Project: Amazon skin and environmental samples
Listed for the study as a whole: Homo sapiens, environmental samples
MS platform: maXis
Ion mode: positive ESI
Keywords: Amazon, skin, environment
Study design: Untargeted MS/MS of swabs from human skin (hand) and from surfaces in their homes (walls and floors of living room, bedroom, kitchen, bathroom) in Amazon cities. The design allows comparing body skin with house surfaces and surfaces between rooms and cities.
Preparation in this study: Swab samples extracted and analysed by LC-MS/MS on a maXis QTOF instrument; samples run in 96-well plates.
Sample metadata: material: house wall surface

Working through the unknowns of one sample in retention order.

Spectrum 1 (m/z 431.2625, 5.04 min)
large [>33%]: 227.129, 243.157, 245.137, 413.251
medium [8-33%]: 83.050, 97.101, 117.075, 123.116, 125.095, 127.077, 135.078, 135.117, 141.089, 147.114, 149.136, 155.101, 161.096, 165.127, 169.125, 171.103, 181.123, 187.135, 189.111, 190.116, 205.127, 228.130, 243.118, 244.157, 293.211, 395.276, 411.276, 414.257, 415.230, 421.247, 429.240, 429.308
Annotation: Precursor loses H2O to 413.251. Fragments with one fitting formula: 135.117 C10H15+, 97.101 C7H13+, 83.050 C5H7O+.

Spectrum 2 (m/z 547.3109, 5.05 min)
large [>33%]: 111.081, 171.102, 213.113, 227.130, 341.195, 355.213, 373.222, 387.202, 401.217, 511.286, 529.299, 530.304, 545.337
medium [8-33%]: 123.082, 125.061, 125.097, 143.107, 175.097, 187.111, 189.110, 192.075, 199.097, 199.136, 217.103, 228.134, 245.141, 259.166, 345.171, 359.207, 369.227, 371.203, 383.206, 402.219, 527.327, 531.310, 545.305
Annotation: Ion formula probably C27H47O11+.
Peaks: 111.081 = C7H11O+ | 143.107 = C8H15O2+ | 171.102 = C9H15O3+ | 175.097 = C8H15O4+ | 187.111 = C13H15O+ | 199.097 = C10H15O4+ | 213.113 = C11H17O4+ | 341.195 = C18H29O6+ | 355.213 = C19H31O6+ (C8H16O5 lost) | 359.207 = C18H31O7+ (C9H16O4 lost) | 369.227 = C20H33O6+ (C7H14O5 lost) | 373.222 = C19H33O7+ (C8H14O4 lost) | 383.206 = C20H31O7+ (C7H16O4 lost) | 387.202 = C19H31O8+ (C8H16O3 lost) | 401.217 = C20H33O8+ (C7H14O3 lost) | 529.299 = C27H45O10+ (H2O lost)

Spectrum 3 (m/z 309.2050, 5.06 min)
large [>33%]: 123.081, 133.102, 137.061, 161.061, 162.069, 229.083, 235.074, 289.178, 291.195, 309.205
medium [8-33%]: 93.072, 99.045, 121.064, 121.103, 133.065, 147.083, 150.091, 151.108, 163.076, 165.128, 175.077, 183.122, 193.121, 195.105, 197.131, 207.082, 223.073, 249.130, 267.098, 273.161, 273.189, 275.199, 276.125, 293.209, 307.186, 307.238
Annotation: Ion formula probably C18H29O4+. This scan alone may not settle the call.

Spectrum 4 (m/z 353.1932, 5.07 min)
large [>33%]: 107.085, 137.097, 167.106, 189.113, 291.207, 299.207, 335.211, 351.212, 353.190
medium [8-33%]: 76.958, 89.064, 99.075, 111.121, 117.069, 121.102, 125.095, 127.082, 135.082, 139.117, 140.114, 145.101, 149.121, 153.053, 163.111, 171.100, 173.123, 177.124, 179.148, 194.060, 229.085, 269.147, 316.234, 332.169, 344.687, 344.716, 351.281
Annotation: Ion formula probably C17H30NaO6+. This ion alone may not settle the call.

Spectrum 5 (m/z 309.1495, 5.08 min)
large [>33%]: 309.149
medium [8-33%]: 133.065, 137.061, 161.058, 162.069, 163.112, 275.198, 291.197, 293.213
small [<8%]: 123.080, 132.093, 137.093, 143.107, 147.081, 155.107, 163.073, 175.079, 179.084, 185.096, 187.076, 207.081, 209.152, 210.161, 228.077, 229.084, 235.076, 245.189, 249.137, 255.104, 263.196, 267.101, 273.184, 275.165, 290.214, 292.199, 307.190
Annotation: Ion formula probably C20H21O3+. This scan alone may not settle the call.

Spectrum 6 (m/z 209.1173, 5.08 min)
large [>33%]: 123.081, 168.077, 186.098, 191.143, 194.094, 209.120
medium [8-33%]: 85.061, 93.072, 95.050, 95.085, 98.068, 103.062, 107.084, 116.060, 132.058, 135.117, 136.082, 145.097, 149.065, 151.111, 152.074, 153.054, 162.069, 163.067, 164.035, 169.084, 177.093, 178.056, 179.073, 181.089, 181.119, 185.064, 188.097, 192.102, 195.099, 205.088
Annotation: Precursor loses C4H8 to 153.054, C2H2O3 to 135.117. Fragments with one fitting formula: 135.117 C10H15+, 123.081 C8H11O+, 95.085 C7H11+. Ranked ion formulas (unconfirmed): C12H17O3+ 0.26.

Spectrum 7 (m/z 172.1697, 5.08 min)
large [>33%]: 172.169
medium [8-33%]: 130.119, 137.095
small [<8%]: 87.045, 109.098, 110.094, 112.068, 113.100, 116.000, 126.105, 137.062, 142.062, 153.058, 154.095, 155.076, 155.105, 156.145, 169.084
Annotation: The ion is C10H22NO+. This scan alone may not settle the call.

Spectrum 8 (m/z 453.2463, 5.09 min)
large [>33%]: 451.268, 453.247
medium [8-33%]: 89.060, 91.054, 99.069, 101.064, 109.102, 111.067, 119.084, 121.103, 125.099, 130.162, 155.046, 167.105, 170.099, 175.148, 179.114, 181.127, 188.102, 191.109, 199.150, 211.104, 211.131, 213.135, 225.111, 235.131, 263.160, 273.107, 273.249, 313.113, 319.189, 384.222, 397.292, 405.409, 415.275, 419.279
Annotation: Fragments with one fitting formula: 109.102 C8H13+, 91.054 C7H7+, 89.060 C4H9O2+. Often a marker: 91.054 (benzyl or tropylium), 89.060 (polyethylene glycol unit); isomers are possible.

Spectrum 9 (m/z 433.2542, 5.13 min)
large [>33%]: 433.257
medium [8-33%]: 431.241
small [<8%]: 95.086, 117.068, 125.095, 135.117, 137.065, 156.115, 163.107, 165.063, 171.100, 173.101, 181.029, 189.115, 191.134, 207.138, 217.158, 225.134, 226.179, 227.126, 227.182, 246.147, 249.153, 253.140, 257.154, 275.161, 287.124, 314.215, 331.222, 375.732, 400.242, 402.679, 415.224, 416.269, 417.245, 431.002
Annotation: Fragments with one fitting formula: 163.107 C6H15N2O3+, 135.117 C10H15+, 95.086 C7H11+.

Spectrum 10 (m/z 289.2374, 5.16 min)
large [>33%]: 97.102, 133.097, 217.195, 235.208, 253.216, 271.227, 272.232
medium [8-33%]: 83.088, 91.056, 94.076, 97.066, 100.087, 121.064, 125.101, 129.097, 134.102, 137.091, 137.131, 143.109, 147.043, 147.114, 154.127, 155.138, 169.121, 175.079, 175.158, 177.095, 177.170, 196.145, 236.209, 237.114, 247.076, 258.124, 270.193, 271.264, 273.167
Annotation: Ion formula probably C16H33O4+. This scan alone may not settle the call. Much of the strong signal is not assigned to this ion.

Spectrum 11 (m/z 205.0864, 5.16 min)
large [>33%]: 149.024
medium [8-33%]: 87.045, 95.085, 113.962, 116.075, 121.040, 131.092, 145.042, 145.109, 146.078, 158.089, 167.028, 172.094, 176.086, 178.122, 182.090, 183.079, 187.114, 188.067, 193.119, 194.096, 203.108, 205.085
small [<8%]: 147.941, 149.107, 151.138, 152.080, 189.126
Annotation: Ion formula probably C12H13O3+. Much of the strong signal is not assigned to this ion.

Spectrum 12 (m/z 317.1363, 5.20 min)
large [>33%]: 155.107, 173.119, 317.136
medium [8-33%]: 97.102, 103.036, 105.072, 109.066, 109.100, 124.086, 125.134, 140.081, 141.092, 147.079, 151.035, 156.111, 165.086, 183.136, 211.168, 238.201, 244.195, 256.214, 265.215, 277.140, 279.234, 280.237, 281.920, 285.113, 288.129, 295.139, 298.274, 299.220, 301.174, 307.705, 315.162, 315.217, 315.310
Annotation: Ion formula probably C16H22NaO5+.

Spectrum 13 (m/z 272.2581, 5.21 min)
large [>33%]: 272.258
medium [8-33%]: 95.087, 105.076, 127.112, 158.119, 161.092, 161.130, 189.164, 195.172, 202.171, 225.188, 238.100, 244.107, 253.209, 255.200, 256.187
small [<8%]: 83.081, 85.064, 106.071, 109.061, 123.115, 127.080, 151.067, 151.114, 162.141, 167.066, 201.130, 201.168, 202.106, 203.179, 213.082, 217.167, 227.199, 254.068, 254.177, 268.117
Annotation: Ion formula probably C16H34NO2+.

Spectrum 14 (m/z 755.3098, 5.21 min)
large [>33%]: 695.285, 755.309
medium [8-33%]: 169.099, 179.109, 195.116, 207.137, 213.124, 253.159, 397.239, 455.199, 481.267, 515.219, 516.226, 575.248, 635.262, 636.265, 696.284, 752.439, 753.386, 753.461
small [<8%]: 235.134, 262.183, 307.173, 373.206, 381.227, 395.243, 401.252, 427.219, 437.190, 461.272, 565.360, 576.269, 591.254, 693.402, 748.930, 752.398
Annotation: Ion formula probably C34H52NaO17+.

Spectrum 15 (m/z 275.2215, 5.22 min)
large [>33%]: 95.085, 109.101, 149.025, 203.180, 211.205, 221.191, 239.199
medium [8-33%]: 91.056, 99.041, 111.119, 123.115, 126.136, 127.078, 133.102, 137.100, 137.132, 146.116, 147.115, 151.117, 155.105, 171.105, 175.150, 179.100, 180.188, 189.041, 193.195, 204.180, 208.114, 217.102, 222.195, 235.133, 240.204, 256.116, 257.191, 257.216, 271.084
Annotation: The ion is C15H31O4+.

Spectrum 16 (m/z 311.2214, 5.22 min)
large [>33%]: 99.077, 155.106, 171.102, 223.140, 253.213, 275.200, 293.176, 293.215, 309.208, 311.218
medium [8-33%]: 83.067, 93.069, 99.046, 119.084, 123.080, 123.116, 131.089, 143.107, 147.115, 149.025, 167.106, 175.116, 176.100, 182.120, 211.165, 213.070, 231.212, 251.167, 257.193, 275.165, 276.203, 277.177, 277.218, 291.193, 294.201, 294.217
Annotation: Precursor loses 2 H2O to 275.200. Fragments with one fitting formula: 171.102 C9H15O3+, 143.107 C8H15O2+.
